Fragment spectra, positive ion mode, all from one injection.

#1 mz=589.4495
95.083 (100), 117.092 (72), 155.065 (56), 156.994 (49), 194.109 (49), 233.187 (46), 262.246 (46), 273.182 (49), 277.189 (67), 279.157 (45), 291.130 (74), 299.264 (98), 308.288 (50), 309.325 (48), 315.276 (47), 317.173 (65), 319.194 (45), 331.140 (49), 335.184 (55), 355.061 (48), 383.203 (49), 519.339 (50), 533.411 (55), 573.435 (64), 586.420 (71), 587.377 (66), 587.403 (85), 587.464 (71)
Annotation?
Tentative composition C36H61O6+. This scan alone may not settle the call. Much of the strong signal is not assigned to this ion. Retention time: 513 s.

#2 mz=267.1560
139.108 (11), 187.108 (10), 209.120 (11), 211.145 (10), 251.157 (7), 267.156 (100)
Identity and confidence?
Tentative composition C13H24NaO4+. Retention time: 514 s.

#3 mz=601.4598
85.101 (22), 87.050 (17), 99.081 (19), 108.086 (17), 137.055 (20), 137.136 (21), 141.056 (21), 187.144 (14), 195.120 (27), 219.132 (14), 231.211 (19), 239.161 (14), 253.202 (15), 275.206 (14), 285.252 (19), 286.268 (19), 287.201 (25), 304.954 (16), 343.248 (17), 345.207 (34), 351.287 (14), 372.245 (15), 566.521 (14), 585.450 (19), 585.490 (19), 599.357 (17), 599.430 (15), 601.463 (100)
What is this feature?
Tentative composition C32H66NaO8+. Another ion of the same compound would help confirm this. Retention time: 515 s.

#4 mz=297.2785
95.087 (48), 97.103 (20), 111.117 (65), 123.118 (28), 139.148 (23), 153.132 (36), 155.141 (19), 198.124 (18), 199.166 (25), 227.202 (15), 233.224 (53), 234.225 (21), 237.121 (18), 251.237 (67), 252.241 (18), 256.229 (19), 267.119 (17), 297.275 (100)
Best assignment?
Neutral losses: C2H6O to 251.237. Ranked ion formulas (unconfirmed): C19H37O2+ (49% of fragment height). If right, neutral C19H36O2, [M+H]+. Assuming C19H37O2+: main product ions: 251.237 C17H31O+, 233.224 C17H29+, 227.202 C14H27O2+, 139.148 C10H19+, 123.118 C9H15+, 111.117 C8H15+, 95.087 C7H11+. Retention time: 516 s.

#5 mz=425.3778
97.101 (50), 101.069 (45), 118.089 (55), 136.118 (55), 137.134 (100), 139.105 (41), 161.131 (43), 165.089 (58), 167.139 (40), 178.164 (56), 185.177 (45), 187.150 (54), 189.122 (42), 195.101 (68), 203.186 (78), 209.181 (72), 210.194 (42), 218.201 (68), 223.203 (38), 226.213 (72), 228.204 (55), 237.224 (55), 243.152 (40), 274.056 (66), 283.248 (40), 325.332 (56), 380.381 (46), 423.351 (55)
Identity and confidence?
Tentative composition C30H49O+. This scan alone may not settle the call. Much of the strong signal is not assigned to this ion. Retention time: 516 s.

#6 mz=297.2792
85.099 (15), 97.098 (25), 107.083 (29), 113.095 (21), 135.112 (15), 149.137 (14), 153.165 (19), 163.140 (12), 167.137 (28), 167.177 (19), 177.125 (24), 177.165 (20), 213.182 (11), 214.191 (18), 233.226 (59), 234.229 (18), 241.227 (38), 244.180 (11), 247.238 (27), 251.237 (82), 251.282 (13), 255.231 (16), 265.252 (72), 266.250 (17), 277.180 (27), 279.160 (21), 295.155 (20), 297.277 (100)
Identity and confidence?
Tentative composition C19H37O2+. Retention time: 517 s.

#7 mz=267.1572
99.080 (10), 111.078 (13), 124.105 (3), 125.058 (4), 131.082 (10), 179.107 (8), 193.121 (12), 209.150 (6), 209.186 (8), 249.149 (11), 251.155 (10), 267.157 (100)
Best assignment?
Tentative composition C15H23O4+. This scan alone may not settle the call. Retention time: 518 s.

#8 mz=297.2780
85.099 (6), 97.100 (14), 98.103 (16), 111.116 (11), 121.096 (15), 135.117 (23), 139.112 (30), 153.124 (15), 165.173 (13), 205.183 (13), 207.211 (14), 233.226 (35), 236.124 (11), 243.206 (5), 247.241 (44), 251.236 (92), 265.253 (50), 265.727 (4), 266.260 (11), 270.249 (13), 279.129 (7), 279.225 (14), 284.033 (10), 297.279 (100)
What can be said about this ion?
Ion C19H37O2+, likely [M+H]+ of C19H36O2; structure open. Confidence 0.95. Retention time: 519 s.
Annotated peaks: 111.116 = C8H15+; 135.117 = C10H15+; 139.112 = C9H15O+; 207.211 = C15H27+; 233.226 = C17H29+; 247.241 = C18H31+; 251.236 = C17H31O+; 265.253 = C18H33O+; 297.279 = precursor

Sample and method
Sample origin: Homo sapiens
MS platform: maXis
Preparation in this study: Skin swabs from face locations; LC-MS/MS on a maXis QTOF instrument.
Material: facial skin swab
Treatment: Colgate facial cleanser
Time: day 1, 8 hours after first use
Dataset: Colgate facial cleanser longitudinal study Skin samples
Keywords: Facial cleanser, skin, temporal
Repository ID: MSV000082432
